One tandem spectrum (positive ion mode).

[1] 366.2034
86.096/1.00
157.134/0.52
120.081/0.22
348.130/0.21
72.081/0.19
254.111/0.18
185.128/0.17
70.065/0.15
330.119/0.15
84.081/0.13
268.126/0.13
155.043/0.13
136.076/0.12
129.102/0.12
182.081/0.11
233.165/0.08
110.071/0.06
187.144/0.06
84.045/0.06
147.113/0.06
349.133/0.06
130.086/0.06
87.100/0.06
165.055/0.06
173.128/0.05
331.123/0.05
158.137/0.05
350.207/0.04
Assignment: C18H28N3O5+; most likely C18H27N3O5 as [M+H]+. No structure assigned. (p = 0.71). Observed at 1.8 min.
Peak formulas, by exact mass: 233.165 C14H21N2O+ | 187.144 C9H19N2O2+ | 185.128 C9H17N2O2+ | 182.081 C9H12NO3+ | 173.128 C8H17N2O2+ | 165.055 C9H9O3+ | 157.134 C8H17N2O+ | 147.113 C6H15N2O2+ | 136.076 C8H10NO+ | 130.086 C6H12NO2+ | 110.071 C5H8N3+ | 86.096 C5H12N+ | 84.081 C5H10N+ | 84.045 C4H6NO+ | 72.081 C4H10N+ | 70.065 C4H8N+

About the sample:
Organism or sample type: Mus musculus
Acquired on: Q Exactive
Run details: strain: C57BL/6N; material: feces; method: C18 UHPLC, Q Exactive, positive mode
Title: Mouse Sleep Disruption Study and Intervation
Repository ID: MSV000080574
